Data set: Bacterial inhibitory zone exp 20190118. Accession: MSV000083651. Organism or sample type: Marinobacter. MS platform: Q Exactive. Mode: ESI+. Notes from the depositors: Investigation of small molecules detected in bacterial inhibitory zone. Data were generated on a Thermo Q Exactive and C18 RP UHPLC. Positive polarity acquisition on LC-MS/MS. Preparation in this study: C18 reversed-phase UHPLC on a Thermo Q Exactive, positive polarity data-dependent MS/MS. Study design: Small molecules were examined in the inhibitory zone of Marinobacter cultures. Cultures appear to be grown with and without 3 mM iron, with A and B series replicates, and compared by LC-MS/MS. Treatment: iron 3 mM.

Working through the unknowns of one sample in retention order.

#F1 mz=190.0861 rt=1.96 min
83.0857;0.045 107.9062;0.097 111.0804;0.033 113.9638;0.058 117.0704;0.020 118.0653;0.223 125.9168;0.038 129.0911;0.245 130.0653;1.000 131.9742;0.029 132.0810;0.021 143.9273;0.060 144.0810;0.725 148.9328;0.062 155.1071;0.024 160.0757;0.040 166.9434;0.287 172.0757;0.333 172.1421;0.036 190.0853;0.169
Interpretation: Likely formula C11H11NO2 ([M+H]+, ion C11H12NO2+). Likely class: Indoles and derivatives. Confidence 0.87.
Ranked candidates for C11H11NO2 [M+H]+: 2-hydroxy-3-(1H-indol-3-yl)propanal, O=CC(O)Cc1c[nH]c2ccccc12, p=0.25 | 2-hydroxy-3-(1H-indol-2-yl)propanal, O=CC(O)Cc1cc2ccccc2[nH]1, p=0.05 | other, p=0.70
Peak assignments: 190.0853 precursor | 172.0757 C11H10NO+ | 144.0810 C10H10N+ | 130.0653 C9H8N+ | 118.0653 C8H8N+

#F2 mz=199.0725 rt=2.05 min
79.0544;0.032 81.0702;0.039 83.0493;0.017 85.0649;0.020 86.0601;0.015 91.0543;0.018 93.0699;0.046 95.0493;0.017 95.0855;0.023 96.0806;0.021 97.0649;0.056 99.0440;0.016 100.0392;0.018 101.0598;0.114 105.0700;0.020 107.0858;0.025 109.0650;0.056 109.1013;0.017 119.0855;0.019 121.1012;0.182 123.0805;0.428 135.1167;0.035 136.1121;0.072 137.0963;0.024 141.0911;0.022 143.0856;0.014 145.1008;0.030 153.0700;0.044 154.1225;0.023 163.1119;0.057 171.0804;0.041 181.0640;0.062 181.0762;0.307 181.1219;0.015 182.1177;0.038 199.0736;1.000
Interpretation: Composition C11H12NaO2+; not identified further. Another ion of the same compound would help confirm this.

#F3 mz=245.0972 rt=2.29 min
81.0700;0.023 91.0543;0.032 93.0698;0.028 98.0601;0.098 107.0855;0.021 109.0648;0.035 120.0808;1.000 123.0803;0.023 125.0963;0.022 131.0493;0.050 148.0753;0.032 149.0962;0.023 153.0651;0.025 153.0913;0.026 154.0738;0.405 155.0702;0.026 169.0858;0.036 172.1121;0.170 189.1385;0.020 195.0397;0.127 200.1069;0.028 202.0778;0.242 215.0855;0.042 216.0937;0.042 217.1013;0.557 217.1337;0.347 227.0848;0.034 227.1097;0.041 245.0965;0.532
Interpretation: Losses from the precursor: CO to 217.1013. Low-mass fragments fit 172.1121 C12H14N+, 120.0808 C8H10N+. Possible markers: 120.0808 (phenylalanine immonium).

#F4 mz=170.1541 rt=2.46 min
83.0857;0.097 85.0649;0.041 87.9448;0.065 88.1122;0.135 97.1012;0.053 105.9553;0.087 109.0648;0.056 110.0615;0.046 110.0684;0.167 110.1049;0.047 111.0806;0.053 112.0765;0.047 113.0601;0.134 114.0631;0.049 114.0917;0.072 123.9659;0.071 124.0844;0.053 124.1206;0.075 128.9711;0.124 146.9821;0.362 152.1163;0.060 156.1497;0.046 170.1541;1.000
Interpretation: Best ion formula, uncertain: C10H20NO+.

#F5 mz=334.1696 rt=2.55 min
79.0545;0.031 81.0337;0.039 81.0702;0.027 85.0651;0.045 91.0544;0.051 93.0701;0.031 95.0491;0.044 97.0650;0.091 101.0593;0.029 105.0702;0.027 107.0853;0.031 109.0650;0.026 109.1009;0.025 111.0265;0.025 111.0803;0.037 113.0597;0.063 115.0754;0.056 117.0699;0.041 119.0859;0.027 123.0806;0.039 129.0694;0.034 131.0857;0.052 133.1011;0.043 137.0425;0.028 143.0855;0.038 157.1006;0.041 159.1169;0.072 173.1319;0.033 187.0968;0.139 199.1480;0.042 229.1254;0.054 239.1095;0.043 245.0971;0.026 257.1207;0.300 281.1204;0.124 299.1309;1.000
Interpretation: Low-mass fragments fit 159.1169 C12H15+, 131.0857 C10H11+, 97.0650 C6H9O+, 91.0544 C7H7+. Candidate ion formulas, none certain: C15H28NO5S+ (score 0.34, explains 96%).

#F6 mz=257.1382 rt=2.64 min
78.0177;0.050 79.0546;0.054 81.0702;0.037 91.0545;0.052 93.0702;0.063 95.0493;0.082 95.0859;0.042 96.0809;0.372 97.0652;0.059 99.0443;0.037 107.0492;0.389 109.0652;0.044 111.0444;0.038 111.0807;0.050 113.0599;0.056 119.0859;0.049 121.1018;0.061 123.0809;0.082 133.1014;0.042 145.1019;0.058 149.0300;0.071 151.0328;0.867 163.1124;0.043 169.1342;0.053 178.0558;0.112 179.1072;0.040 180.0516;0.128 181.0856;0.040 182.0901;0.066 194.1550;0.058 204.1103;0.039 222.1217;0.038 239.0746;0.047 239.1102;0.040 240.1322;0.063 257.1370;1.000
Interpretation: Composition C13H21O5+; not identified further. Another ion of the same compound would help confirm this.

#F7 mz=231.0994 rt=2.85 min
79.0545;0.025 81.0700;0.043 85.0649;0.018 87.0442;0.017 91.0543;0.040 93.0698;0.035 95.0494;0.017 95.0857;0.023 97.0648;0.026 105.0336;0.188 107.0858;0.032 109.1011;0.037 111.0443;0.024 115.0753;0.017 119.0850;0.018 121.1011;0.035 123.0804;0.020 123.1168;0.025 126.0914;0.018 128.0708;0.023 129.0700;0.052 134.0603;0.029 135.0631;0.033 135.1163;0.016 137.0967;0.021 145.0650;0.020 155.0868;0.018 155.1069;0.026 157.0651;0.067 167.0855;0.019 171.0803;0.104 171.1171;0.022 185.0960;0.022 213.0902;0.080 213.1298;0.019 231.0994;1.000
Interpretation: Best ion formula, uncertain: C12H16NaO3+. Confidence 0.54.
Peak assignments: 231.0994 precursor | 171.0803 C12H11O+ | 157.0651 C11H9O+ | 155.1069 C9H15O2+ | 145.0650 C10H9O+ | 137.0967 C9H13O+ | 135.1163 C10H15+ | 129.0700 C10H9+ | 123.1168 C9H15+ | 121.1011 C9H13+ | 119.0850 C9H11+ | 115.0753 C6H11O2+ | 111.0443 C6H7O2+ | 109.1011 C8H13+ | 107.0858 C8H11+ | 105.0336 C7H5O+ | 97.0648 C6H9O+ | 95.0857 C7H11+ | 95.0494 C6H7O+ | 93.0698 C7H9+ | 91.0543 C7H7+ | 87.0442 C4H7O2+ | 85.0649 C5H9O+ | 81.0700 C6H9+ | 79.0545 C6H7+

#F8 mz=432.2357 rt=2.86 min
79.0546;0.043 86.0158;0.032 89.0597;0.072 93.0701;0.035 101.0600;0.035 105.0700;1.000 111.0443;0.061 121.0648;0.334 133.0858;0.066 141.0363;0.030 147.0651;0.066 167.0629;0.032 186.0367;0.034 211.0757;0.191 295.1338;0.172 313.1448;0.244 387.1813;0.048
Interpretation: Best ion formula, uncertain: C24H34NO6+. Confidence 0.79.
Ranked candidates for C24H30O6 [M+NH4]+: Cc1ccc(C2OC3COC(c4ccc(C(C)C)cc4)OC3C(C(O)CO)O2)cc1 (in silico), p=0.11 | other, p=0.89
Peak assignments: 387.1813 C22H27O6+ | 313.1448 C19H21O4+ | 211.0757 C14H11O2+ | 147.0651 C6H11O4+ | 121.0648 C8H9O+ | 111.0443 C6H7O2+ | 105.0700 C8H9+ | 79.0546 C6H7+
